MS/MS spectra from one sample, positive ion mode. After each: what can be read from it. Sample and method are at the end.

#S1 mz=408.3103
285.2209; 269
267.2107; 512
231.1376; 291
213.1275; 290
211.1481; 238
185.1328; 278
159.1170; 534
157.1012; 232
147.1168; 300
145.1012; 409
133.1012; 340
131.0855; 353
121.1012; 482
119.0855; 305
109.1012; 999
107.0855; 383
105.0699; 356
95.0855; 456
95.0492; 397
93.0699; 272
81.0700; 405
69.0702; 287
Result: Composition C24H42NO4+; not identified further. This scan alone may not settle the call. Estimated probability 0.90. Retention 4.7 min.
Annotated peaks: 69.0702: C5H9+; 81.0700: C6H9+; 93.0699: C7H9+; 95.0492: C6H7O+; 95.0855: C7H11+; 105.0699: C8H9+; 107.0855: C8H11+; 109.1012: C8H13+; 119.0855: C9H11+; 121.1012: C9H13+; 133.1012: C10H13+; 147.1168: C11H15+; 157.1012: C12H13+; 159.1170: C12H15+; 185.1328: C14H17+; 211.1481: C16H19+; 213.1275: C15H17O+

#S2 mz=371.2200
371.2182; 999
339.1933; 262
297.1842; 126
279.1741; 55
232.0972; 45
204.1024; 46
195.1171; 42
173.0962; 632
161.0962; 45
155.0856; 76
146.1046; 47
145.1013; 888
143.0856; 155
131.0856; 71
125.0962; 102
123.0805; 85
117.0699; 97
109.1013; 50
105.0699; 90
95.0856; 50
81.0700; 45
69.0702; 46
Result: Losses from the precursor: CH4O to 339.1933. Small ions: 155.0856 C12H11+, 143.0856 C11H11+, 125.0962 C8H13O+, 123.0805 C8H11O+, 117.0699 C9H9+, 109.1013 C8H13+, 105.0699 C8H9+, 95.0856 C7H11+, 81.0700 C6H9+, 69.0702 C5H9+. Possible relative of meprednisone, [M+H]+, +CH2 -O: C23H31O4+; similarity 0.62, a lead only. Retention 4.4 min.

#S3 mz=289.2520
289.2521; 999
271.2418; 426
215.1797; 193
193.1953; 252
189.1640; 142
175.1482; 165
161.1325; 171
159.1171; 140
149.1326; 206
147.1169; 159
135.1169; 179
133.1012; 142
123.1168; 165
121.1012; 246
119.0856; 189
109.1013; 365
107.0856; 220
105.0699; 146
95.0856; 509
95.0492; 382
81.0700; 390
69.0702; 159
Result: Ion C20H33O+, likely [M+H-H2O]+ of C20H34O2; structure open. Estimated probability 0.82. Retention 4.5 min.
Annotated peaks: 69.0702: C5H9+; 81.0700: C6H9+; 95.0492: C6H7O+; 95.0856: C7H11+; 105.0699: C8H9+; 107.0856: C8H11+; 109.1013: C8H13+; 119.0856: C9H11+; 121.1012: C9H13+; 123.1168: C9H15+; 133.1012: C10H13+; 135.1169: C10H15+; 147.1169: C11H15+; 149.1326: C11H17+; 159.1171: C12H15+; 161.1325: C12H17+; 175.1482: C13H19+; 189.1640: C14H21+; 193.1953: C14H25+ loss of C6H8O; 215.1797: C16H23+ loss of C4H10O; 271.2418: C20H31+ loss of H2O; 289.2521: C20H33O+ precursor

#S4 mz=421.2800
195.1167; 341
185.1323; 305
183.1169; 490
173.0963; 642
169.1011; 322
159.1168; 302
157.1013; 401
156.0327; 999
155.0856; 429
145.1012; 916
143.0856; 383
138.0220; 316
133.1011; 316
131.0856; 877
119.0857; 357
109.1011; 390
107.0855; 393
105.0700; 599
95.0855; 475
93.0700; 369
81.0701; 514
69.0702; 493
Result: Best ion formula, uncertain: C25H38N2NaO2+. Another ion of the same compound would help confirm this. Estimated probability 0.52. Retention 4.4 min.
Annotated peaks: 69.0702: C5H9+; 81.0701: C6H9+; 93.0700: C7H9+; 95.0855: C7H11+; 105.0700: C8H9+; 107.0855: C8H11+; 109.1011: C8H13+; 119.0857: C9H11+; 133.1011: C10H13+; 143.0856: C11H11+; 155.0856: C12H11+; 157.1013: C12H13+; 159.1168: C12H15+; 169.1011: C13H13+; 173.0963: C12H13O+; 183.1169: C14H15+; 185.1323: C14H17+; 195.1167: C15H15+

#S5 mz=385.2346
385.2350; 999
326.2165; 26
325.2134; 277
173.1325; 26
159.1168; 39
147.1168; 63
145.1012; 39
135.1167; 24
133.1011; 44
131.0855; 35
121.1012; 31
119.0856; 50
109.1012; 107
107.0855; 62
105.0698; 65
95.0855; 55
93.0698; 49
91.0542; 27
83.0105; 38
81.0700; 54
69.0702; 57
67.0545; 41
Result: Best ion formula, uncertain: C22H34NaO4+. Estimated probability 0.70. Retention 4.7 min.
Annotated peaks: 67.0545: C5H7+; 69.0702: C5H9+; 81.0700: C6H9+; 83.0105: C2H4NaO2+; 91.0542: C7H7+; 93.0698: C7H9+; 95.0855: C7H11+; 105.0698: C8H9+; 107.0855: C8H11+; 109.1012: C8H13+; 119.0856: C9H11+; 121.1012: C9H13+; 133.1011: C10H13+; 135.1167: C10H15+; 147.1168: C11H15+; 159.1168: C12H15+; 173.1325: C13H17+; 325.2134: C20H30NaO2+ loss of C2H4O2; 385.2350: C22H34NaO4+ precursor

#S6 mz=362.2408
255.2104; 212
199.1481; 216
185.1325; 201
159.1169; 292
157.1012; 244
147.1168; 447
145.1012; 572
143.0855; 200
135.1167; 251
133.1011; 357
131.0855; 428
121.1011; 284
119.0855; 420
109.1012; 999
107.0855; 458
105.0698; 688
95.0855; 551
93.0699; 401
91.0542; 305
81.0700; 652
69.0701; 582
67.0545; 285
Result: Small ions: 159.1169 C12H15+, 157.1012 C12H13+, 147.1168 C11H15+, 143.0855 C11H11+, 135.1167 C10H15+, 133.1011 C10H13+, 121.1011 C9H13+, 119.0855 C9H11+, 109.1012 C8H13+, 107.0855 C8H11+, 105.0698 C8H9+, 95.0855 C7H11+, 93.0699 C7H9+, 91.0542 C7H7+, 81.0700 C6H9+, 69.0701 C5H9+, 67.0545 C5H7+. Commonly read as 91.0542 (benzyl or tropylium), though other structures fit. Retention 4.6 min.

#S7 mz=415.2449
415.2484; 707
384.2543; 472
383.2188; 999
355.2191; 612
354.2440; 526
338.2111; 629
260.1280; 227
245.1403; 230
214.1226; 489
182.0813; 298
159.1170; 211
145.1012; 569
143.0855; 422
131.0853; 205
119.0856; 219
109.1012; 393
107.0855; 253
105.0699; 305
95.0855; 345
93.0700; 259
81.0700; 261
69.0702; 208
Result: Losses from the precursor: CH4O to 383.2188. Small ions: 159.1170 C12H15+, 143.0855 C11H11+, 119.0856 C9H11+, 109.1012 C8H13+, 107.0855 C8H11+, 105.0699 C8H9+, 95.0855 C7H11+, 93.0700 C7H9+, 81.0700 C6H9+, 69.0702 C5H9+. Retention 4.6 min.

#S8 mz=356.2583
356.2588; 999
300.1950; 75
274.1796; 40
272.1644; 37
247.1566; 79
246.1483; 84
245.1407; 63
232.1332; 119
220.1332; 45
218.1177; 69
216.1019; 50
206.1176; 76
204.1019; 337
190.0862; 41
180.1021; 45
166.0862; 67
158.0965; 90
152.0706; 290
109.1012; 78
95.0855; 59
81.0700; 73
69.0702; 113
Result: Tentative formulas, best first: C23H34NO2+ (score 0.88, explains 100%). Under C23H34NO2+: peaks explained: 300.1950 C19H26NO2+, 274.1796 C17H24NO2+, 272.1644 C17H22NO2+, 246.1483 C15H20NO2+, 232.1332 C14H18NO2+, 220.1332 C13H18NO2+, 218.1177 C13H16NO2+, 216.1019 C13H14NO2+, 206.1176 C12H16NO2+, 204.1019 C12H14NO2+, 190.0862 C11H12NO2+, 180.1021 C10H14NO2+, 166.0862 C9H12NO2+, 158.0965 C11H12N+, 152.0706 C8H10NO2+, 109.1012 C8H13+, 95.0855 C7H11+, 81.0700 C6H9+, 69.0702 C5H9+. Retention 4.6 min.

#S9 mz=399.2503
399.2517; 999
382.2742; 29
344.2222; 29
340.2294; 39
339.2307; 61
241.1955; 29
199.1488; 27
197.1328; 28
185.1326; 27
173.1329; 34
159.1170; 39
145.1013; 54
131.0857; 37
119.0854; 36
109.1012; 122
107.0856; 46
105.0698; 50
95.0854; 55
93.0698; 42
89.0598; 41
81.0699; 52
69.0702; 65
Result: Losses from the precursor: C2H4O2 to 339.2307. Small ions: 173.1329 C13H17+, 159.1170 C12H15+, 119.0854 C9H11+, 109.1012 C8H13+, 107.0856 C8H11+, 105.0698 C8H9+, 95.0854 C7H11+, 93.0698 C7H9+, 89.0598 C4H9O2+, 81.0699 C6H9+, 69.0702 C5H9+. Commonly read as 89.0598 (polyethylene glycol unit), though other structures fit. Retention 4.8 min.

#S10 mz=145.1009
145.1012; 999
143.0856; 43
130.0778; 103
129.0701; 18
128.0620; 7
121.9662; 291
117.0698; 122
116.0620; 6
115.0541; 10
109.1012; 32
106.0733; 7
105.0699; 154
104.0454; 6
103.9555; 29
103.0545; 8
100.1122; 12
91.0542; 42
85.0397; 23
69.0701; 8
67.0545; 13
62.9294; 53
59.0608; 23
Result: Composition C11H13+; not identified further. Estimated probability 1.00. Retention 4.7 min.
Annotated peaks: 67.0545: C5H7+ loss of C6H6; 91.0542: C7H7+ loss of C4H6; 105.0699: C8H9+ loss of C3H4; 117.0698: C9H9+ loss of C2H4; 129.0701: C10H9+ loss of CH4; 130.0778: C10H10+•

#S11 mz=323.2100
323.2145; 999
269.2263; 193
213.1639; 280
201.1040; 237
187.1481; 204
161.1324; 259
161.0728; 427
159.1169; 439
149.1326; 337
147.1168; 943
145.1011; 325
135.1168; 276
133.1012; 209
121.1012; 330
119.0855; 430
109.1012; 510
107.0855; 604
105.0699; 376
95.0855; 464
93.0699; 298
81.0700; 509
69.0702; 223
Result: Small ions: 161.1324 C12H17+, 159.1169 C12H15+, 149.1326 C11H17+, 147.1168 C11H15+, 135.1168 C10H15+, 133.1012 C10H13+, 121.1012 C9H13+, 119.0855 C9H11+, 109.1012 C8H13+, 107.0855 C8H11+, 105.0699 C8H9+, 95.0855 C7H11+, 93.0699 C7H9+, 81.0700 C6H9+, 69.0702 C5H9+. Retention 4.8 min.

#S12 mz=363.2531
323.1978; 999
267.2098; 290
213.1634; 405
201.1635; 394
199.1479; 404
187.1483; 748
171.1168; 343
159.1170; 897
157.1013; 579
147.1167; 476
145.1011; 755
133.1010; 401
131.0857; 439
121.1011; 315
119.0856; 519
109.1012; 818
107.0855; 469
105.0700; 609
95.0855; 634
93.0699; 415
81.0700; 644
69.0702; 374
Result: Composition C22H35O4+; not identified further. Estimated probability 0.99. Retention 4.5 min.
Annotated peaks: 69.0702: C5H9+; 81.0700: C6H9+; 93.0699: C7H9+; 95.0855: C7H11+; 105.0700: C8H9+; 107.0855: C8H11+; 109.1012: C8H13+; 119.0856: C9H11+; 121.1011: C9H13+; 133.1010: C10H13+; 147.1167: C11H15+; 157.1013: C12H13+; 159.1170: C12H15+; 171.1168: C13H15+; 187.1483: C14H19+; 199.1479: C15H19+; 201.1635: C15H21+; 213.1634: C16H21+; 267.2098: C20H27+ loss of C2H8O4

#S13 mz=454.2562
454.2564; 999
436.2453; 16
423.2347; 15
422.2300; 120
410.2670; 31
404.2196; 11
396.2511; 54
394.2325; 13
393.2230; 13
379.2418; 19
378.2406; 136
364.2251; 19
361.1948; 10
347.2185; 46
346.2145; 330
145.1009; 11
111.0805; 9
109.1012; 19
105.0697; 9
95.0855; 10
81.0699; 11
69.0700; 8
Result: Best ion formula, uncertain: C25H37NNaO5+. Estimated probability 0.79. Retention 4.4 min.
Annotated peaks: 109.1012: C8H13+; 346.2145: C22H29NNaO+; 364.2251: C22H31NNaO2+ loss of C3H6O3; 378.2406: C23H33NNaO2+ loss of C2H4O3; 396.2511: C23H35NNaO3+ loss of C2H2O2; 410.2670: C24H37NNaO3+ loss of CO2; 422.2300: C24H33NNaO4+ loss of CH4O; 436.2453: C25H35NNaO4+ loss of H2O; 454.2564: C25H37NNaO5+ precursor

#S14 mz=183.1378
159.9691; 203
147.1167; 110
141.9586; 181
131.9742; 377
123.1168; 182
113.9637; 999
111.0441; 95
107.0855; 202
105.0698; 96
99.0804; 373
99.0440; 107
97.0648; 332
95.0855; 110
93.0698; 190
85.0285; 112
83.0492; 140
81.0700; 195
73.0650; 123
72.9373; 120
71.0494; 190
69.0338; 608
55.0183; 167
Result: Ion C11H19O2+, likely [M+H]+ of C11H18O2; structure open. Estimated probability 0.92. Retention 4.7 min.
Annotated peaks: 55.0183: C3H3O+; 69.0338: C4H5O+; 71.0494: C4H7O+; 73.0650: C4H9O+; 81.0700: C6H9+; 83.0492: C5H7O+; 85.0285: C4H5O2+ loss of C7H14; 93.0698: C7H9+ loss of C4H10O2; 95.0855: C7H11+ loss of C4H8O2; 97.0648: C6H9O+ loss of C5H10O; 99.0440: C5H7O2+ loss of C6H12; 99.0804: C6H11O+ loss of C5H8O; 105.0698: C8H9+ loss of C3H10O2; 107.0855: C8H11+ loss of C3H8O2; 111.0441: C6H7O2+ loss of C5H12; 123.1168: C9H15+ loss of C2H4O2; 147.1167: C11H15+ loss of 2 H2O

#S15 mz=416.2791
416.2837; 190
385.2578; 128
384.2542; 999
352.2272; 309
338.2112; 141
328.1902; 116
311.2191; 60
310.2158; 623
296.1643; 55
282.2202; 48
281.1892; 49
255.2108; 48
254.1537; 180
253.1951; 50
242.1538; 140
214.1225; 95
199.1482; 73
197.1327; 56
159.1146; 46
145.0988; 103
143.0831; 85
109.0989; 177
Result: Ion C25H38NO4+, likely [M+H]+ of C25H37NO4; structure open. Estimated probability 0.88. Retention 4.7 min.
Annotated peaks: 197.1327: C15H17+; 199.1482: C15H19+; 214.1225: C14H16NO+; 242.1538: C16H20NO+; 253.1951: C19H25+; 254.1537: C17H20NO+; 255.2108: C19H27+; 281.1892: C20H25O+; 310.2158: C21H28NO+; 328.1902: C20H26NO3+ loss of C5H12O; 338.2112: C22H28NO2+ loss of C3H10O2; 352.2272: C23H30NO2+ loss of C2H8O2; 384.2542: C24H34NO3+ loss of CH4O; 416.2837: C25H38NO4+ precursor

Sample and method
Source given for the study: environmental samples
MS platform: Q Exactive
Preparation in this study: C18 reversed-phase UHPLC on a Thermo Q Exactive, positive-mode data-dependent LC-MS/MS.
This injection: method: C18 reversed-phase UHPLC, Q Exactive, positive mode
Data set: EMP 500 Metabolomics
Repository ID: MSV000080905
